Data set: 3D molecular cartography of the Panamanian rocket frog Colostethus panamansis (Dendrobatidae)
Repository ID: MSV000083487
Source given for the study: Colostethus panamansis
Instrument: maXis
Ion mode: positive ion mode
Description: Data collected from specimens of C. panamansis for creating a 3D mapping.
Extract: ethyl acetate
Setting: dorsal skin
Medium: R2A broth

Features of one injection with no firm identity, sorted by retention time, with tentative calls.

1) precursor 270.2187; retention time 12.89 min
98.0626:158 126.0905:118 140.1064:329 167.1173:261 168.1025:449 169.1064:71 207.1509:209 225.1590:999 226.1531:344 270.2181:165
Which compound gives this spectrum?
Likely formula C14H27N3O2 ([M+H]+, ion C14H28N3O2+). Estimated probability 0.86.
Assigned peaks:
m/z 126.0905 C7H12NO+
m/z 140.1064 C8H14NO+
m/z 167.1173 C9H15N2O+
m/z 168.1025 C9H14NO2+
m/z 207.1509 C12H19N2O+
m/z 225.1590 C12H21N2O2+
m/z 226.1531 C11H20N3O2+
m/z 270.2181 C14H28N3O2+ precursor

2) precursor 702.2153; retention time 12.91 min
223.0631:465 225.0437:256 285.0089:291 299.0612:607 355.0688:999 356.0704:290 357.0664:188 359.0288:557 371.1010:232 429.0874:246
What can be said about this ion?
Reads as siloxane background ion. Estimated probability 0.95.

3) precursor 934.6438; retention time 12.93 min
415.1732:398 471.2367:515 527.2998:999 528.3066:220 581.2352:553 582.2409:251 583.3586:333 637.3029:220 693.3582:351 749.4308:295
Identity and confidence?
Best ion formula, uncertain: C56H88NO10+. Estimated probability 0.48.
Assigned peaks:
m/z 527.2998 C31H43O7+
m/z 528.3066 C34H42NO4+
m/z 581.2352 C32H37O10+
m/z 583.3586 C35H51O7+
m/z 637.3029 C36H45O10+
m/z 693.3582 C40H53O10+
m/z 749.4308 C44H61O10+

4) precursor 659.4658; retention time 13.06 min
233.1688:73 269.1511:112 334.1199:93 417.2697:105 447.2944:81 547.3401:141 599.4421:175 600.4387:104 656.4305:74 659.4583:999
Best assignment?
Best ion formula, uncertain: C36H64N2NaO7+. This spectrum alone may not be enough to confirm it. Estimated probability 0.63.
Assigned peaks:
m/z 547.3401 C28H48N2NaO7+
m/z 659.4583 C36H64N2NaO7+ precursor

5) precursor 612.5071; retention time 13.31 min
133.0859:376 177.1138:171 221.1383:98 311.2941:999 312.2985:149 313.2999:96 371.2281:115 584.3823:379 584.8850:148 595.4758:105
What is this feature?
[M+NH4]+ of C32H66O9; a weak lead is CCCCCCCCCCCCCCCCOCCOCCOCCOCCOCCOCCOCCOCCO or something close to it. Likely class: Organooxygen compounds. Estimated probability 0.51.
Assigned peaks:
m/z 311.2941 C20H39O2+
m/z 371.2281 C16H35O9+
m/z 595.4758 C32H67O9+
Chance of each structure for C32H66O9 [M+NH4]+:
CCCCCCCCCCCCCCCCOCCOCCOCCOCCOCCOCCOCCOCCO: 0.20
none of these: 0.80

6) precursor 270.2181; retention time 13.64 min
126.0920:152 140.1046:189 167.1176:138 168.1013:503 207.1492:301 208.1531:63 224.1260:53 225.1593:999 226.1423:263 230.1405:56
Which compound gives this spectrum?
Best ion formula, uncertain: C14H28N3O2+. Estimated probability 0.86.
Assigned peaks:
m/z 126.0920 C7H12NO+
m/z 167.1176 C9H15N2O+
m/z 168.1013 C9H14NO2+
m/z 207.1492 C12H19N2O+
m/z 225.1593 C12H21N2O2+

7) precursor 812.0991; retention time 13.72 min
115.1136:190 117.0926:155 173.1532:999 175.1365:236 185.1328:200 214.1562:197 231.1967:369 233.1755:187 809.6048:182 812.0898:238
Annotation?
Fragments with one fitting formula: 117.0926 C6H13O2+, 115.1136 C7H15O+.

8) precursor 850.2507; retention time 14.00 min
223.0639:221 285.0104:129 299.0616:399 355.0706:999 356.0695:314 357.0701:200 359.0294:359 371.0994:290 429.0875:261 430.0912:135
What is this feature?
Reads as siloxane background ion. Estimated probability 0.95.

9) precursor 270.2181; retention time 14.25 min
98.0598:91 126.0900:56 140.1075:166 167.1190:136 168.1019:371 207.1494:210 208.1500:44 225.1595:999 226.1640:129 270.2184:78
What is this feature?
Likely formula C14H27N3O2 ([M+H]+, ion C14H28N3O2+). Estimated probability 0.89.
Assigned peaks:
m/z 98.0598 C5H8NO+
m/z 126.0900 C7H12NO+
m/z 140.1075 C8H14NO+
m/z 167.1190 C9H15N2O+
m/z 168.1019 C9H14NO2+
m/z 207.1494 C12H19N2O+
m/z 225.1595 C12H21N2O2+
m/z 270.2184 C14H28N3O2+ precursor

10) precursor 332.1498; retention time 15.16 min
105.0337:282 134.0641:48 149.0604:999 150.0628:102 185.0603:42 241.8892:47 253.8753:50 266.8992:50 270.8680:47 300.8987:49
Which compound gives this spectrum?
[M+NH4]+ of C18H18O5, probably Diethylene glycol dibenzoate, O=C(OCCOCCOC(=O)c1ccccc1)c1ccccc1. Likely class: Benzene and substituted derivatives. This scan alone may not settle the call. Estimated probability 0.90.
Assigned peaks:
m/z 105.0337 C7H5O+ benzoyl
m/z 149.0604 C9H9O2+ (piece *CCOC(=O)c1ccccc1)
m/z 185.0603 C12H9O2+
Chance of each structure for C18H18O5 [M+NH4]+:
Diethylene glycol dibenzoate, O=C(OCCOCCOC(=O)c1ccccc1)c1ccccc1: 0.90
none of these: 0.10

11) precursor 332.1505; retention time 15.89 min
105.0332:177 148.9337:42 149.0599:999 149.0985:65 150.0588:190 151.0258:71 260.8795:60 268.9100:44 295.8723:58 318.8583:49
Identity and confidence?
Diethylene glycol dibenzoate, O=C(OCCOCCOC(=O)c1ccccc1)c1ccccc1; C18H18O5, [M+NH4]+. No standard was run. Likely class: Benzene and substituted derivatives. This scan alone may not settle the call. Estimated probability 0.91.
Assigned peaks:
m/z 105.0332 C7H5O+ benzoyl
m/z 149.0599 C9H9O2+ (piece *CCOC(=O)c1ccccc1)
Chance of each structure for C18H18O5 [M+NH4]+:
Diethylene glycol dibenzoate, O=C(OCCOCCOC(=O)c1ccccc1)c1ccccc1: 0.91
none of these: 0.09

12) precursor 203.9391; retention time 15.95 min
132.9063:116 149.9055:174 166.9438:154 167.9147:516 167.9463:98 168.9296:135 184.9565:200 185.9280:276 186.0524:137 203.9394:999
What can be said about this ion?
Reads as inorganic or metal-containing ion. Estimated probability 0.80.

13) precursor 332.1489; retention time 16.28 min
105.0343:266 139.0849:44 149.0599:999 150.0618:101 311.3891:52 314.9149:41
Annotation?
Best ion formula, uncertain: C18H22NO5+. This ion alone may not settle the call. Estimated probability 0.57.
Assigned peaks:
m/z 105.0343 C7H5O+
m/z 149.0599 C9H9O2+

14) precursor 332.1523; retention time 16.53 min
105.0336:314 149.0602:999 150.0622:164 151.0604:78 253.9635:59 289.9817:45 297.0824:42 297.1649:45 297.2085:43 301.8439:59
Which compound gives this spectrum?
Best ion formula, uncertain: C18H22NO5+. This ion alone may not settle the call. Estimated probability 0.60.
Assigned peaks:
m/z 105.0336 C7H5O+
m/z 149.0602 C9H9O2+
m/z 151.0604 C5H11O5+

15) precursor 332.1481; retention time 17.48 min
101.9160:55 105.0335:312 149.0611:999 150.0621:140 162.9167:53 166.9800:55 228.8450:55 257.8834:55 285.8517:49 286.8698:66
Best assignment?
[M+NH4]+ of C18H18O5; a weak lead is Diethylene glycol dibenzoate, O=C(OCCOCCOC(=O)c1ccccc1)c1ccccc1 or something close to it. Estimated probability 0.54.
Assigned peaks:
m/z 105.0335 C7H5O+
m/z 149.0611 C9H9O2+
Chance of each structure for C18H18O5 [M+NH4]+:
Diethylene glycol dibenzoate, O=C(OCCOCCOC(=O)c1ccccc1)c1ccccc1: 0.27
none of these: 0.73

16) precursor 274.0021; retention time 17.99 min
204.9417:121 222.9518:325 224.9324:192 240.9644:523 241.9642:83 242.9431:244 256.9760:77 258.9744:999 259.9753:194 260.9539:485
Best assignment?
Reads as inorganic or metal-containing ion. Estimated probability 0.80.

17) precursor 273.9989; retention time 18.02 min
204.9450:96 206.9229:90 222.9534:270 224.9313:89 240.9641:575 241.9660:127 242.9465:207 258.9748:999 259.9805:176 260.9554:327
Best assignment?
Reads as inorganic or metal-containing ion. Estimated probability 0.80.

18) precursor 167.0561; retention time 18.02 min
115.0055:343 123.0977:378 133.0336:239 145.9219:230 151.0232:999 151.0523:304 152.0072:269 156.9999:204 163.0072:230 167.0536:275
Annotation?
Best ion formula, uncertain: C5H11O6+. This scan alone may not settle the call. Some main peaks are unassigned, so the spectrum may be mixed.

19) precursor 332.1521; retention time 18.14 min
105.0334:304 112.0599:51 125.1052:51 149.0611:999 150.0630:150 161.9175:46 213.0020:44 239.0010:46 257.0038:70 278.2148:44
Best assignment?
Best ion formula, uncertain: C18H22NO5+. This ion alone may not settle the call. Estimated probability 0.52.
Assigned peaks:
m/z 105.0334 C7H5O+
m/z 149.0611 C9H9O2+

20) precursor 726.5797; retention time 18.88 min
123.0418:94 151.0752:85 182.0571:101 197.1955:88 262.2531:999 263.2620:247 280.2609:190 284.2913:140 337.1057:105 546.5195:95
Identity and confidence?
A weak lead: HexCer 36:2;O2, C42H79NO8, [M+H]+. This scan alone may not settle the call. Estimated probability 0.63.
Assigned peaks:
m/z 151.0752 C9H11O2+
m/z 262.2531 C18H32N+
m/z 280.2609 C18H34NO+
m/z 546.5195 C36H68NO2+

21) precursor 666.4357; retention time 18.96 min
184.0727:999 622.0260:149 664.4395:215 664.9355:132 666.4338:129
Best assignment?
A weak lead: PC 25:1;O2, C33H64NO10P, [M+H]+. Estimated probability 0.75.
Assigned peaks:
m/z 184.0727 C5H15NO4P+
m/z 666.4338 C33H65NO10P+ precursor

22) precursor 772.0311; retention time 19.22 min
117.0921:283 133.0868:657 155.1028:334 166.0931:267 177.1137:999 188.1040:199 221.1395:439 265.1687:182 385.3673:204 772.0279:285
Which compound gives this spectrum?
Unknown.

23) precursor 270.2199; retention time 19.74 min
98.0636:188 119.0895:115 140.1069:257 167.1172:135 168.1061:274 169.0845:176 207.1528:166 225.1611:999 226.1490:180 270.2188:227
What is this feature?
Best ion formula, uncertain: C14H28N3O2+. This scan alone may not settle the call. Estimated probability 0.83.
Assigned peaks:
m/z 140.1069 C8H14NO+
m/z 167.1172 C9H15N2O+
m/z 225.1611 C12H21N2O2+
m/z 270.2188 C14H28N3O2+ precursor

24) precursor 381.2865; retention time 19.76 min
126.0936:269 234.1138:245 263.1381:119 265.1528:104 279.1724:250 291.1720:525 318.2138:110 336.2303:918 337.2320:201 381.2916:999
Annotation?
Losses from the precursor: C2H7N to 336.2303.

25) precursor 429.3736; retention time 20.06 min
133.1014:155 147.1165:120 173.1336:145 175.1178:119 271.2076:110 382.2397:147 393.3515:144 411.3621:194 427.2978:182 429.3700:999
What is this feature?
Composition C29H49O2+; not identified further.

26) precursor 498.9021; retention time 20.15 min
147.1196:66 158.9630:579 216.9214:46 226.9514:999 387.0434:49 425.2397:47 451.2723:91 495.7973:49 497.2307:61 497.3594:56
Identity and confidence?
Reads as inorganic or metal-containing ion. This scan alone may not settle the call. Estimated probability 0.64.

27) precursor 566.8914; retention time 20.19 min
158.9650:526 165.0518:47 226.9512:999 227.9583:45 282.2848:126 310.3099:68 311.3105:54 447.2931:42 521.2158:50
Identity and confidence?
Reads as salt cluster ion (C8O8F12Na5+). Estimated probability 0.86.

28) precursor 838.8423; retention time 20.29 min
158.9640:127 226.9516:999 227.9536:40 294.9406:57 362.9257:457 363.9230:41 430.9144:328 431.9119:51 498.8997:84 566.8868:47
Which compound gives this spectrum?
Reads as salt cluster ion (C12H8O20F6Na11+). Estimated probability 0.89.

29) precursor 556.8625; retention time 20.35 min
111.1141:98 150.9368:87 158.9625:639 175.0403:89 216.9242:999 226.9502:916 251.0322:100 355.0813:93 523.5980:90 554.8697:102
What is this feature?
Reads as inorganic or metal-containing ion. Estimated probability 0.80.

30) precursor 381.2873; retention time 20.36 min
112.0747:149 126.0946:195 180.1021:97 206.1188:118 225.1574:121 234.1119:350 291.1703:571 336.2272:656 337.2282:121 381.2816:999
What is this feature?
Likely formula C20H36N4O3 ([M+H]+, ion C20H37N4O3+). Estimated probability 0.82.
Assigned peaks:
m/z 112.0747 C6H10NO+
m/z 180.1021 C10H14NO2+
m/z 206.1188 C12H16NO2+
m/z 225.1574 C12H21N2O2+
m/z 336.2272 C18H30N3O3+
m/z 381.2816 C20H37N4O3+ precursor

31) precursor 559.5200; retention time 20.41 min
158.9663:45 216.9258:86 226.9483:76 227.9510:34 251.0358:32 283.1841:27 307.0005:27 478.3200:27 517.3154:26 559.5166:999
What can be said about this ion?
Best ion formula, uncertain: C34H68N2NaO2+. This ion alone may not settle the call.

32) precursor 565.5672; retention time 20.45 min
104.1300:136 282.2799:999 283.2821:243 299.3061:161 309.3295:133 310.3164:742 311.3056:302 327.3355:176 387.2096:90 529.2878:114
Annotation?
Best ion formula, uncertain: C36H73N2O2+. Estimated probability 0.60.
Assigned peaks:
m/z 282.2799 C18H36NO+
m/z 299.3061 C18H39N2O+
m/z 309.3295 C20H41N2+
m/z 311.3056 C19H39N2O+
m/z 327.3355 C20H43N2O+
Chance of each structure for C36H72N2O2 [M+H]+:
N-[2-(hexadecanoylamino)ethyl]octadecanamide, CCCCCCCCCCCCCCCCCC(=O)NCCNC(=O)CCCCCCCCCCCCCCC: 0.29
N-[4-(hexadecanoylamino)butyl]hexadecanamide, CCCCCCCCCCCCCCCC(=O)NCCCCNC(=O)CCCCCCCCCCCCCCC: 0.08
none of these: 0.63
